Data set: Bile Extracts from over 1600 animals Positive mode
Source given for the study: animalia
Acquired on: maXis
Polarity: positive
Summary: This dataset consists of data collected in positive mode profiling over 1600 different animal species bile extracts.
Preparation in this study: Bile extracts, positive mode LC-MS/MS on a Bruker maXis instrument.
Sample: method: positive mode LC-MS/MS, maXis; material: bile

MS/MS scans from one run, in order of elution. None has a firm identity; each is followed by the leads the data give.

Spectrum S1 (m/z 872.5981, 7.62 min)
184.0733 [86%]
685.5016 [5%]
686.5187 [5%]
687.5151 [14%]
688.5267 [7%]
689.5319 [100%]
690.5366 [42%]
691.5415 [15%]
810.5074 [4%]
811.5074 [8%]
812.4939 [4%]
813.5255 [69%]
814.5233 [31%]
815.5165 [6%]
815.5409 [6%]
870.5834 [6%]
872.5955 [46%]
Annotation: Tentative composition C49H88KNO7P+. This ion alone may not settle the call.
Assigned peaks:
m/z 813.5255 C46H79KO7P+ loss of C3H9N
m/z 815.5409 C46H81KO7P+ loss of C3H7N
m/z 872.5955 precursor

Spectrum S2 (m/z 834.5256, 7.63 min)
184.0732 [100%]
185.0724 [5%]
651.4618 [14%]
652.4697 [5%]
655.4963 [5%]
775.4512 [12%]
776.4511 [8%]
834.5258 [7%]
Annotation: Tentative composition C44H78NNaO10P+.
Assigned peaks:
m/z 775.4512 C41H69NaO10P+ loss of C3H9N
m/z 776.4511 C40H68NNaO10P+ loss of C4H10
m/z 834.5258 precursor

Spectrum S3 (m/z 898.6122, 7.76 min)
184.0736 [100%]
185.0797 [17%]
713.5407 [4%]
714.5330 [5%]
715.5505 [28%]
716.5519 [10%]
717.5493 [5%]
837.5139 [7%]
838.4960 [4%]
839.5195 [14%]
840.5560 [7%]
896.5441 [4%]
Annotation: Tentative composition C49H89NO11P+.

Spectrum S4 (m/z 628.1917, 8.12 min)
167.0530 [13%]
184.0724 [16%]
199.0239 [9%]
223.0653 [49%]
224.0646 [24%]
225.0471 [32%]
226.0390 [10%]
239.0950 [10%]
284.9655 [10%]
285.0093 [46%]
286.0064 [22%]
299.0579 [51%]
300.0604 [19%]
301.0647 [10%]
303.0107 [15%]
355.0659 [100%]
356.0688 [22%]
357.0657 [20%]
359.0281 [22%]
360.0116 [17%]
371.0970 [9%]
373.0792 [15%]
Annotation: Likely siloxane background ion.

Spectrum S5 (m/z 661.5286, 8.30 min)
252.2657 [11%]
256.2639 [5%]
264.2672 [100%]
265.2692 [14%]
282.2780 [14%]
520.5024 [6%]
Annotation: A weak lead: PE-Cer 34:1;O2, C36H73N2O6P, [M+H]+.
Assigned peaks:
m/z 252.2657 C17H34N+
m/z 256.2639 C16H34NO+
m/z 264.2672 C18H34N+
m/z 282.2780 C18H36NO+

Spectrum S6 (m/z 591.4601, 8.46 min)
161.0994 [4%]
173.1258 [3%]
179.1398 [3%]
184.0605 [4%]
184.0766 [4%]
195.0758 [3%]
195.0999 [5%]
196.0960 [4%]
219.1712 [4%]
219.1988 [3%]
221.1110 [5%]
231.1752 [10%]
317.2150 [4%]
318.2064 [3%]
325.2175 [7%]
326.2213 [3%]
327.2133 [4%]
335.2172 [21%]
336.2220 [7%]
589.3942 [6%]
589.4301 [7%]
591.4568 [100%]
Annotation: Tentative composition C36H63O6+. A better scan would help confirm this.

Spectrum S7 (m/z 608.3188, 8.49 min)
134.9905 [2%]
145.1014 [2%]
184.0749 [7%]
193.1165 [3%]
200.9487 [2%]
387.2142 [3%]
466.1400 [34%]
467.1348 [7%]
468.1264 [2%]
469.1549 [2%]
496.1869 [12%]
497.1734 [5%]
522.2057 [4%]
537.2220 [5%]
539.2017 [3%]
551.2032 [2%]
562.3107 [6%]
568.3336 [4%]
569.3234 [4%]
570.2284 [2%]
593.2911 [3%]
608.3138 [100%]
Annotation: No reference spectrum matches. No formula scored well. Neutral losses: CH2O2 to 562.3107. By mass alone: 145.1014 C11H13+.

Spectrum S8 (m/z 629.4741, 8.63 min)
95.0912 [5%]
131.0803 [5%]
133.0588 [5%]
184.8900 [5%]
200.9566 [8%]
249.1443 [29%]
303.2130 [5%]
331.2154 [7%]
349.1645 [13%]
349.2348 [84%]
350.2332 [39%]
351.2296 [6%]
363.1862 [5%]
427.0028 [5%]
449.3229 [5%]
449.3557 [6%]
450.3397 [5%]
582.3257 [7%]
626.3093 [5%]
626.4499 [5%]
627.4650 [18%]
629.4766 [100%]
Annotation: Tentative composition C37H66NaO6+. This ion alone may not settle the call.
Assigned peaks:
m/z 249.1443 C13H22NaO3+
m/z 303.2130 C23H27+
m/z 349.1645 C17H26NaO6+
m/z 449.3557 C26H50NaO4+
m/z 629.4766 precursor

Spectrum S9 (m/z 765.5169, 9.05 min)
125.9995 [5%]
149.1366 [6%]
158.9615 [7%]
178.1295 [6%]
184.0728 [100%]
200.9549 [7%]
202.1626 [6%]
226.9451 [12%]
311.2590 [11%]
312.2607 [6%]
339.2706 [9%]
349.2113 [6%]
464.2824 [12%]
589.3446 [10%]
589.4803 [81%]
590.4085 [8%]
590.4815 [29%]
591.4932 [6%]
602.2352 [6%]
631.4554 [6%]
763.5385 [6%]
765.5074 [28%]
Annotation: Tentative composition C43H75NO8P+. What was isolated is the M+1 isotope of that ion.

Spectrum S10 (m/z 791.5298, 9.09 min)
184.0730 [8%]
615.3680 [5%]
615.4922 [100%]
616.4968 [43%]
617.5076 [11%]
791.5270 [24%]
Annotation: A weak lead: PE 38:4, C43H78NO8P, [M+Na]+. What was isolated is the M+1 isotope of that ion.

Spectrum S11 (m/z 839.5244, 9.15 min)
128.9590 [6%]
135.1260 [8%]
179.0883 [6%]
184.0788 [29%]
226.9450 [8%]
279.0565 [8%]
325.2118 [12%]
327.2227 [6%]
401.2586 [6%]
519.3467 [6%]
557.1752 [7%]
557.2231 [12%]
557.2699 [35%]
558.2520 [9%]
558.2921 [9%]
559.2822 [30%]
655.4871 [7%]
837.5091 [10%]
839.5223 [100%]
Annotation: Tentative composition C44H81KO10P+. This ion alone may not settle the call.
Assigned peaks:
m/z 128.9590 C2H2KO4+
m/z 557.2231 C25H43KO9P+
m/z 839.5223 precursor
